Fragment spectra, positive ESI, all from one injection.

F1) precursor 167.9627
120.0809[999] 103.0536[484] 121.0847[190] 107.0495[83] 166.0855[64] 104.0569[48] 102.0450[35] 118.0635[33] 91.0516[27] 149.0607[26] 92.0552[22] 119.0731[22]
No annotation. Retention time: 0.5 min.

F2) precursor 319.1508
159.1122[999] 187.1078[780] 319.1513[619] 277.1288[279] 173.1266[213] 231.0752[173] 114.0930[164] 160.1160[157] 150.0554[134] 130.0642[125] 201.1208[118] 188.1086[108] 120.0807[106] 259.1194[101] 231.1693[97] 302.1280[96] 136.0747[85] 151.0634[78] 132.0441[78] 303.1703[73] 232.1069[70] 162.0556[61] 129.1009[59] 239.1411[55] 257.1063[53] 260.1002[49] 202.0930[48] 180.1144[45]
Ranked ion formulas (unconfirmed): C13H23N2O7+ 0.59. Mass differences fit C5H8O4 to 187.1078. Low-mass fragments fit 130.0642 C9H8N+, 120.0807 C8H10N+. Retention time: 3.0 min.

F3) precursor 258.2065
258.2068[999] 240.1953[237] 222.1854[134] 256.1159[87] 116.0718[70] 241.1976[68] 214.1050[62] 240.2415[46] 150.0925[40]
Peaks explained: 240.1953 C14H26NO2+, 222.1854 C14H24NO+. Ion formula probably C14H28NO3+. Retention time: 3.4 min.

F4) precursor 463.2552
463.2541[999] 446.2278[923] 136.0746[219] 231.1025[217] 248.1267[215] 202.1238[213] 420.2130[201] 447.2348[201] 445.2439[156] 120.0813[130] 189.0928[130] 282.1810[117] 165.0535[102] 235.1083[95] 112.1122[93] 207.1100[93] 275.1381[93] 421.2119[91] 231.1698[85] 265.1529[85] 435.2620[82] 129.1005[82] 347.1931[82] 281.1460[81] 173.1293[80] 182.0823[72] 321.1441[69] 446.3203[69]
C23H35N4O6+; most likely C23H34N4O6 as [M+H]+. No structure assigned. Confidence 0.75. Retention time: 3.6 min.

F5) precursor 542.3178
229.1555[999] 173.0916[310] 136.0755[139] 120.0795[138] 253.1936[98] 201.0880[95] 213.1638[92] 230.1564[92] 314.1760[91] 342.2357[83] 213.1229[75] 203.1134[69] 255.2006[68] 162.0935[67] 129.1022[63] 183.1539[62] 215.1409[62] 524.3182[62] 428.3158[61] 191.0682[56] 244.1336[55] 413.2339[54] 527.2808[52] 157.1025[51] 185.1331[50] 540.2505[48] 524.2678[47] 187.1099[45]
C25H44N5O8+; most likely C25H43N5O8 as [M+H]+. No structure assigned. Class: Polypeptides. This scan alone may not settle the call. Confidence 0.91. Retention time: 3.7 min.

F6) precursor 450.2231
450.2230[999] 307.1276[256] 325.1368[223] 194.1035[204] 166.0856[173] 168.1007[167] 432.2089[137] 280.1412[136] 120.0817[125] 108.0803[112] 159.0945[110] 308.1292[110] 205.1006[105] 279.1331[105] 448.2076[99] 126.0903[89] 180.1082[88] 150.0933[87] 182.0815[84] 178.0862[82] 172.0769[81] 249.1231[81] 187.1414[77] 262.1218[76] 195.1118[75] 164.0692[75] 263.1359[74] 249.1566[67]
Low-mass fragments fit 108.0803 C7H10N+. Retention time: 3.8 min.

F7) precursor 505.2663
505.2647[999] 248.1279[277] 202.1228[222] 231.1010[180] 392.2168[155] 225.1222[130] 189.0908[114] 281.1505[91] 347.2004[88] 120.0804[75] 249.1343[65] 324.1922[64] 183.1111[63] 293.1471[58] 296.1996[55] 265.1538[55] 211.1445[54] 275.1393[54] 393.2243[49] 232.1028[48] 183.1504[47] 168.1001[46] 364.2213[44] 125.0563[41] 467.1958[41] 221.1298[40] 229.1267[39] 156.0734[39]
C25H37N4O7+; most likely C25H36N4O7 as [M+H]+. No structure assigned. Confidence 0.84. Retention time: 4.0 min.
Ranked candidates for C25H36N4O7 [M+H]+: CC(=O)NC(C)C(=O)NC1C(=O)NC(C(C)C)C(=O)NC(C(=O)O)Cc2ccc(cc2)OC1C(C)C (in silico) (0.11); not listed (0.89)

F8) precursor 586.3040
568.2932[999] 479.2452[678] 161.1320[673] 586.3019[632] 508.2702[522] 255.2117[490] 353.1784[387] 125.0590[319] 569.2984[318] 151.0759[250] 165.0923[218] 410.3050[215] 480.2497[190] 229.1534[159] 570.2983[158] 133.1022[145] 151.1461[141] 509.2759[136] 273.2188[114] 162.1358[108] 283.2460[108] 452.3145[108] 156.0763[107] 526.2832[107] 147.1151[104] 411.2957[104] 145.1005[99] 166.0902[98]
Mass differences fit H2O to 568.2932, C2H4O2 to 526.2832. Low-mass fragments fit 161.1320 C12H17+, 156.0763 C6H10N3O2+, 145.1005 C11H13+. Retention time: 4.2 min.

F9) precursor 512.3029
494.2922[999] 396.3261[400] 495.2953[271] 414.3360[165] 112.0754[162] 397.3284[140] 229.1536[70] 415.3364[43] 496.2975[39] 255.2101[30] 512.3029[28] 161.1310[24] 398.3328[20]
C27H46NO6S+; most likely C27H45NO6S as [M+H]+. No structure assigned. Confidence 0.80. Retention time: 4.2 min.
Ranked candidates for C27H45NO6S [M+H]+: CC1CNC2C(C)C3C(CC4C5CCC6CC(OS(=O)(=O)O)CCC6(C)C5CCC43C)OC2(O)C1 (in silico) (0.15); not listed (0.85)

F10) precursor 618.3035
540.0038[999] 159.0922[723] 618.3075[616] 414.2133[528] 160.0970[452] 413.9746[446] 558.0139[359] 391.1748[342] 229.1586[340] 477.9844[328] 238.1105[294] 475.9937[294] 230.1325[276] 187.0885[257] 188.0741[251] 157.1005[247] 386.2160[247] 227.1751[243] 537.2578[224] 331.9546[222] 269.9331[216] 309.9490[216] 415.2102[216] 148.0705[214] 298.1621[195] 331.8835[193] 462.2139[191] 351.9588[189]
Fragments: 414.2133 C21H28N5O4+, 229.1586 C16H21O+, 160.0970 C7H14NO3+, 159.0922 C10H11N2+. Ion formula probably C32H40N7O6+. Confidence 0.56. Retention time: 4.2 min.
Ranked candidates for C32H39N7O6 [M+H]+: CC(NC(=O)C(NC(=O)CN)C(C)C)C(=O)NC(Cc1c[nH]c2ccccc12)C(=O)NC(Cc1c[nH]c2ccccc12)C(=O)O (0.10); not listed (0.90)

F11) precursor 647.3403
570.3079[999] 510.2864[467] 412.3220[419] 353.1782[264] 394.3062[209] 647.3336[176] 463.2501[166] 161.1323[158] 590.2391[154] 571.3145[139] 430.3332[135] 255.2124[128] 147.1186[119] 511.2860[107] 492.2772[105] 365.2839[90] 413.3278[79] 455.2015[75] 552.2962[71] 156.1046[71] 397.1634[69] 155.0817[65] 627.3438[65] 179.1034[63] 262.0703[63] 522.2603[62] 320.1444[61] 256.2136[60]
C34H48N4NaO7+; most likely C34H48N4O7 as [M+Na]+. No structure assigned. This ion alone may not settle the call. Confidence 0.88. Retention time: 4.3 min.

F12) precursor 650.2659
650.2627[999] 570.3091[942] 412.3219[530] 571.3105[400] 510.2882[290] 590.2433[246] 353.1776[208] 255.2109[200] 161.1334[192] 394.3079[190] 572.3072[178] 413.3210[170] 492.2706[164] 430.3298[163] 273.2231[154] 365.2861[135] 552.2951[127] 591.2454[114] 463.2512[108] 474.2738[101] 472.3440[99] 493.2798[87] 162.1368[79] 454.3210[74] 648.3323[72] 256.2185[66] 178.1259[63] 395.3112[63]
Mass differences fit C2H4O2 to 590.2433, SO3 to 570.3091. Low-mass fragments fit 161.1334 C12H17+. Retention time: 4.3 min.

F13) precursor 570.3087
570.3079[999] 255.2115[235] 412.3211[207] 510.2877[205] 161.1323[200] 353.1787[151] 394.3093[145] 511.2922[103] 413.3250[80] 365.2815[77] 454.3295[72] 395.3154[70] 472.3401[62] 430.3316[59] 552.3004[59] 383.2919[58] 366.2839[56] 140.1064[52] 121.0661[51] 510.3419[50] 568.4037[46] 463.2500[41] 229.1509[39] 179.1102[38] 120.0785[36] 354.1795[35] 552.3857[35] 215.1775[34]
C29H48NO8S+; most likely C29H47NO8S as [M+H]+. No structure assigned. Class: Steroids and steroid derivatives. Confidence 0.89. Retention time: 4.3 min.

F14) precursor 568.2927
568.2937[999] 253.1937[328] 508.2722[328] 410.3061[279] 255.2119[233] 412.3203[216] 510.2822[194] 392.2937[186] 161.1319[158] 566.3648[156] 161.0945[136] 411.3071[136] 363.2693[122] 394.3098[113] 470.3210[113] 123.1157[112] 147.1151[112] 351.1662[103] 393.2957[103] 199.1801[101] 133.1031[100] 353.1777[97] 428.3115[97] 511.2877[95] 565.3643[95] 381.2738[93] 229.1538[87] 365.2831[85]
Mass differences fit C2H4O2 to 508.2722. Low-mass fragments fit 161.1319 C12H17+. Retention time: 4.4 min.

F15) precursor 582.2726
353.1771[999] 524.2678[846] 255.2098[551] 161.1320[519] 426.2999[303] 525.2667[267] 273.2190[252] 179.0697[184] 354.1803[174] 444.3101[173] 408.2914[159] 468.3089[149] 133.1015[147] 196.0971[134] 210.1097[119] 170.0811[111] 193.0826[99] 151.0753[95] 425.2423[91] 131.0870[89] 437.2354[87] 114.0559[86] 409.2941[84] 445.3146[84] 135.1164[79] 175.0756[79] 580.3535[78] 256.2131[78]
Low-mass fragments fit 161.1320 C12H17+, 135.1164 C10H15+, 133.1015 C10H13+, 114.0559 C5H8NO2+. Retention time: 4.4 min.

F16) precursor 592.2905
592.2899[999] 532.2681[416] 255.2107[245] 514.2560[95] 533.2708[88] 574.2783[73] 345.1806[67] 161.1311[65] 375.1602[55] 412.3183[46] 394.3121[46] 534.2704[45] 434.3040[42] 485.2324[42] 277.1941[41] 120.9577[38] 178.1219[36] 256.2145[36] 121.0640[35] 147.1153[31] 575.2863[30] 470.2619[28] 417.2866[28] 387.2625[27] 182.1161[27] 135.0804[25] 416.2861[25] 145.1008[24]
Assigned ions: 574.2783 C29H45NNaO7S+, 532.2681 C27H43NNaO6S+, 485.2324 C26H38NaO5S+, 255.2107 C19H27+, 178.1219 C11H16NO+, 121.0640 C8H9O+. C29H47NNaO8S+; most likely C29H47NO8S as [M+Na]+. No structure assigned. Confidence 0.82. Retention time: 4.4 min.

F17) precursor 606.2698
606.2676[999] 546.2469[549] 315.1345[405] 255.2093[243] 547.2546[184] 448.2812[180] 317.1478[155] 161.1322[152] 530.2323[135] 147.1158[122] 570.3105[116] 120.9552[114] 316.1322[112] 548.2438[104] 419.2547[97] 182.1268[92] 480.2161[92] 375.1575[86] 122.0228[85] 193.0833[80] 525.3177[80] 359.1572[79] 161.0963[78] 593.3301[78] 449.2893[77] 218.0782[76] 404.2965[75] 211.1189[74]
Mass differences fit C2H4O2 to 546.2469. Low-mass fragments fit 161.1322 C12H17+. Retention time: 4.4 min.

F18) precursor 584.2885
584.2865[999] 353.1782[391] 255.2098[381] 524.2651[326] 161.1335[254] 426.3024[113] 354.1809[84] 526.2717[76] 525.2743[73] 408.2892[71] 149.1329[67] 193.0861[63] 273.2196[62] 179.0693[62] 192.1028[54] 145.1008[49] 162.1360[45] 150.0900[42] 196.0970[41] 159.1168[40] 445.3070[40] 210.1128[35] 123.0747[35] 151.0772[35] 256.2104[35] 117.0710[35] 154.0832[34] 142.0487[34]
Mass differences fit C2H4O2 to 524.2651. Low-mass fragments fit 159.1168 C12H15+, 149.1329 C11H17+, 145.1008 C11H13+. Retention time: 4.4 min.

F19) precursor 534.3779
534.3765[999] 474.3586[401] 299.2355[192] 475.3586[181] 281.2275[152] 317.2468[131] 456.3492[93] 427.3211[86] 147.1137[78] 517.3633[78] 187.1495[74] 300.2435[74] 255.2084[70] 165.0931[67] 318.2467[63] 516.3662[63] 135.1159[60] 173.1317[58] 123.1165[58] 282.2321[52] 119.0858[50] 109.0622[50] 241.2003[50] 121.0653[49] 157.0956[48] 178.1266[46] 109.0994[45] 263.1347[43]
Ion formula probably C31H52NO6+. Confidence 0.73. Retention time: 4.7 min.

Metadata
Species: Homo sapiens
MS platform: maXis
Study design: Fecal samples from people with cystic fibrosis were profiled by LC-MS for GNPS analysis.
Clinical group: cystic fibrosis
Material: feces
Dataset: CF Fecal study
